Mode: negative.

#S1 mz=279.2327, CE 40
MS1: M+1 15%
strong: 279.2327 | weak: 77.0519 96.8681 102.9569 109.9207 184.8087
Tentative composition C18H31O2-. tR 7.6 min.

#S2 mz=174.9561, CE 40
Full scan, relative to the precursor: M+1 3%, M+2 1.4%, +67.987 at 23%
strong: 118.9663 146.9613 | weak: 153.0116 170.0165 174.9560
Reads as inorganic or metal-containing ion. tR 7.5 min.

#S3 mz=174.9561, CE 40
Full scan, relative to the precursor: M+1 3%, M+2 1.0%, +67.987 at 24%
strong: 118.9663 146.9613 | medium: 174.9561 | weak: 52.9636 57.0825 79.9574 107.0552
Reads as inorganic or metal-containing ion. A better scan would help confirm this. tR 7.4 min.

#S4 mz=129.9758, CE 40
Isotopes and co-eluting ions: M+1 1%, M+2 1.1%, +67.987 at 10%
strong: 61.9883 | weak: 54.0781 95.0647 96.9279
Reads as inorganic or metal-containing ion. A better scan would help confirm this. tR 7.5 min.

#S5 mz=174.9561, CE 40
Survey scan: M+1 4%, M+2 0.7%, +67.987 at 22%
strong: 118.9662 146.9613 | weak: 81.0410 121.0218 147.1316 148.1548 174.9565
Reads as inorganic or metal-containing ion. tR 7.4 min.

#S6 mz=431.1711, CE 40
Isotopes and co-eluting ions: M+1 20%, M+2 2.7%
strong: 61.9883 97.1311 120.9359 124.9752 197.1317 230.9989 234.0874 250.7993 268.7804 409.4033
Tentative composition C23H27O8-. A better scan would help confirm this. Much of the strong signal is not assigned to this ion. tR 7.7 min.

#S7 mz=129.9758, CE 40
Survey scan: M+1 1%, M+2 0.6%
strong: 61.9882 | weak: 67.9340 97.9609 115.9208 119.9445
Reads as inorganic or metal-containing ion. A better scan would help confirm this. tR 7.5 min.

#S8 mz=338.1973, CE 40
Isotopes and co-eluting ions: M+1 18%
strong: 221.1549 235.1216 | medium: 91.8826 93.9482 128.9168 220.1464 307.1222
Tentative composition C18H28NO5-. A better scan would help confirm this. tR 7.6 min.
Assigned peaks: 220.1464 = C14H20O2-• | 221.1549 = C14H21O2- loss of C4H7NO3 | 235.1216 = C13H17NO3-•

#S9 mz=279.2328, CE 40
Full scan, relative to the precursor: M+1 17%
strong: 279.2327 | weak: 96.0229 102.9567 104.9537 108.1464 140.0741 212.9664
Tentative composition C18H31O2-. tR 7.3 min.

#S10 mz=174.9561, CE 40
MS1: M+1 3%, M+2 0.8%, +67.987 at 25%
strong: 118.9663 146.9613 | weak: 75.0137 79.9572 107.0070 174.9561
Reads as inorganic or metal-containing ion. A better scan would help confirm this. tR 7.6 min.

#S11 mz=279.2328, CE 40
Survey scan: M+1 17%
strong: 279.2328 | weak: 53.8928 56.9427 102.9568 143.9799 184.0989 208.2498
Tentative composition C18H31O2-. tR 7.4 min.

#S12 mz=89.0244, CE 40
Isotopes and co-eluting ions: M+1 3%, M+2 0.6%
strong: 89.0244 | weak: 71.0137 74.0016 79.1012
Ion C3H5O3-, likely [M-H]- of C3H6O3; structure open. tR 7.4 min.
Possible structures for C3H6O3 [M-H]- (probability): 0.16 Methoxyacetic acid, COCC(=O)O | 0.09 1,1-dihydroxypropan-2-one, CC(=O)C(O)O | 0.08 Dihydroxyacetone, O=C(CO)CO | 0.05 Lactic acid, CC(O)C(=O)O | 0.62 not listed
Assigned peaks: 71.0137 = C3H3O2- loss of H2O | 89.0244 = C3H5O3- precursor

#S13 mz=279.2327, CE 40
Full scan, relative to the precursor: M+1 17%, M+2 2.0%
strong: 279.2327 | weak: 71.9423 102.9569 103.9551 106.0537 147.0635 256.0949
Tentative composition C18H31O2-. tR 7.6 min.

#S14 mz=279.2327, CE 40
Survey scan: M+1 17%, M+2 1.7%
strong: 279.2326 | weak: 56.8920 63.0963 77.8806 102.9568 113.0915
Tentative composition C18H31O2-. tR 7.5 min.

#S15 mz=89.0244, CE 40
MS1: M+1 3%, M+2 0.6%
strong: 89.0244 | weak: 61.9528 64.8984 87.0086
Ion C3H5O3-, likely [M-H]- of C3H6O3; structure open. tR 7.3 min.

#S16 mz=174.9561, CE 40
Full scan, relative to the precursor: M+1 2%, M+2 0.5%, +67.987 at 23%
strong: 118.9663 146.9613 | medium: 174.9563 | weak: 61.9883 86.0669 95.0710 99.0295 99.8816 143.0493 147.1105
Reads as inorganic or metal-containing ion. tR 7.3 min.

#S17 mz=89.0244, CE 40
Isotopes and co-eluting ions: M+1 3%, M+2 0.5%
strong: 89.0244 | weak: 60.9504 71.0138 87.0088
Ion C3H5O3-, likely [M-H]- of C3H6O3; structure open. tR 7.4 min.

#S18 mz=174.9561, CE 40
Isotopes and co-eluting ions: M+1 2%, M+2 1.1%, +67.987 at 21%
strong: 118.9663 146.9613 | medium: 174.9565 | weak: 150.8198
Reads as inorganic or metal-containing ion. A better scan would help confirm this. tR 7.6 min.

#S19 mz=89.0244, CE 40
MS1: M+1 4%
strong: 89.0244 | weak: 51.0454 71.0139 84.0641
Ion C3H5O3-, likely [M-H]- of C3H6O3; structure open. tR 7.7 min.

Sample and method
Sample origin: Mus musculus
Instrument: Thermo Q Exactive HF hybrid Orbitrap
Sample: treatment: cold exposure 4 C; method: negative mode, BEH C18; genotype: wild type; time: 2 days; material: brown adipose tissue
Title: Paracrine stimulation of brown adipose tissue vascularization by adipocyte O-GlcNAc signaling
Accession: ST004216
